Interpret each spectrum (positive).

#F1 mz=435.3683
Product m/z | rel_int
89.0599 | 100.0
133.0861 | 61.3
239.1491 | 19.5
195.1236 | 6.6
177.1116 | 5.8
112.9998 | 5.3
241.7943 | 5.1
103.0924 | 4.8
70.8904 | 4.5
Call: Tentatively CCCCCCCCCCCCCCOCCOCCOCCOCCOCCO or a related isomer (C24H50O6, [M+H]+). Likely class: Organooxygen compounds. RT = 468 s.
Possible structures for C24H50O6 [M+H]+ (probability): 0.52 CCCCCCCCCCCCCCOCCOCCOCCOCCOCCO; 0.03 CCCCCCCCCCCCC(C)OCCOCCOCCOCCOCCO (in silico); 0.45 not listed

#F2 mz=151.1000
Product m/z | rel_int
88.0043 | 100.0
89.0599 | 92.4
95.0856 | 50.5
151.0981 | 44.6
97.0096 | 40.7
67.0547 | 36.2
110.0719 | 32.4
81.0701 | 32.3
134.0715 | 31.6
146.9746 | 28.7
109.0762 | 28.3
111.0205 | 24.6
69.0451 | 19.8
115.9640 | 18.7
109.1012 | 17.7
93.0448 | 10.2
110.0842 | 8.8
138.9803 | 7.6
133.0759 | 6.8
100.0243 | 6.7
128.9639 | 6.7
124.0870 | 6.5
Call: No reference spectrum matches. No confident formula. Small ions: 134.0715 C7H8N3+, 95.0856 C7H11+, 81.0701 C6H9+. RT = 469 s

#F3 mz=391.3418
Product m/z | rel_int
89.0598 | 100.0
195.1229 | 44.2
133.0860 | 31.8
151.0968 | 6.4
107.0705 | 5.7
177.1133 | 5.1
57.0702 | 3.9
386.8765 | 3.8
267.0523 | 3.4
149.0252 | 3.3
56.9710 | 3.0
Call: [M+H]+ of C22H46O5; probably 2-[2-[2-(2-tetradecoxyethoxy)ethoxy]ethoxy]ethanol, CCCCCCCCCCCCCCOCCOCCOCCOCCO or a near isomer. RT = 469 s.
Possible structures for C22H46O5 [M+H]+ (probability): 0.72 2-[2-[2-(2-tetradecoxyethoxy)ethoxy]ethoxy]ethanol, CCCCCCCCCCCCCCOCCOCCOCCOCCO; 0.28 not listed

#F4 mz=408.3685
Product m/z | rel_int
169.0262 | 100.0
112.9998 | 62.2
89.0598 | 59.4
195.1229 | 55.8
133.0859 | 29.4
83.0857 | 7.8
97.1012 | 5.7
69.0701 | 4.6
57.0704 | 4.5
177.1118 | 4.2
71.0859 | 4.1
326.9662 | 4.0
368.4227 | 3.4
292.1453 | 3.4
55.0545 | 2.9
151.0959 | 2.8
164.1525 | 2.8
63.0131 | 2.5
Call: Tentative composition C22H50NO5+. Much of the strong signal is not assigned to this ion. RT = 470 s

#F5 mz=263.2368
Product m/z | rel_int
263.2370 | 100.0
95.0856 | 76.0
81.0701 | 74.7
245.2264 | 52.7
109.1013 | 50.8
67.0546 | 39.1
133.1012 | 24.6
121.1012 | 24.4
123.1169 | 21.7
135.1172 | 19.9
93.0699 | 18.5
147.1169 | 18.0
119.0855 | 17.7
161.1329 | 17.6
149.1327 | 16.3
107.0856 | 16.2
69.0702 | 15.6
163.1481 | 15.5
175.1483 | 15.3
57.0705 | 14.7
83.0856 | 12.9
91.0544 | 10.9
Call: Composition C18H31O+; not identified further. Likely class: Fatty Acyls. RT = 471 s

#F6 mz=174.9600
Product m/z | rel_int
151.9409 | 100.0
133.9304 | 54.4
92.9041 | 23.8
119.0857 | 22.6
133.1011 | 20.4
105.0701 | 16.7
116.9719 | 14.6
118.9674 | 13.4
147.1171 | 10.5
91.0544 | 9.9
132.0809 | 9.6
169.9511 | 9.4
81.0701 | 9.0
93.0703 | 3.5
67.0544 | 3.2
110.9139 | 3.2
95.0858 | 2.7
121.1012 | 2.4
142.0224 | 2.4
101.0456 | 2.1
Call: Reads as inorganic or metal-containing ion. This scan alone may not settle the call. RT = 472 s

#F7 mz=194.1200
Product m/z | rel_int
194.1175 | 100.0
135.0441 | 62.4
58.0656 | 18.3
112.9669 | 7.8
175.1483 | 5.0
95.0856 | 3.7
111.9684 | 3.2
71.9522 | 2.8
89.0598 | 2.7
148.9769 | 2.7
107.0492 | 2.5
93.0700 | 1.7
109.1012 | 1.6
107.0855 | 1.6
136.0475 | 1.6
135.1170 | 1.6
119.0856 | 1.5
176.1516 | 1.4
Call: C11H16NO2+; most likely C11H15NO2 as [M+H]+. No structure assigned. RT = 473 s.
Possible structures for C11H15NO2 [M+H]+ (probability): 0.35 Butyl 4-aminobenzoate, CCCCOC(=O)c1ccc(N)cc1; 0.04 pentyl pyridine-4-carboxylate, CCCCCOC(=O)c1ccncc1; 0.61 not listed

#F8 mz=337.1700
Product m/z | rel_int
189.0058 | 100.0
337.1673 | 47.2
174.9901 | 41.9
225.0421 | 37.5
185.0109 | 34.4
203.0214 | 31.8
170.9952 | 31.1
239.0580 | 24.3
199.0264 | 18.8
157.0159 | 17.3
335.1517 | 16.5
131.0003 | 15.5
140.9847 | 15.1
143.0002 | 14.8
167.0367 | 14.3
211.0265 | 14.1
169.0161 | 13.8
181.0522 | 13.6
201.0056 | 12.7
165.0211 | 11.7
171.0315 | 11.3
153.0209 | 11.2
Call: Probably not a sample metabolite as such: nickel adduct ion, NiC15H35O2S+. RT = 473 s

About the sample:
Source: Mus musculus
Acquired on: Q Exactive
Preparation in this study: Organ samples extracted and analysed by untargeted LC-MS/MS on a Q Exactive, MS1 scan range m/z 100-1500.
Sex: female
Material: lung
Dataset: ABX 3D Mouse Plates 22-28
Keywords: 3DMouse
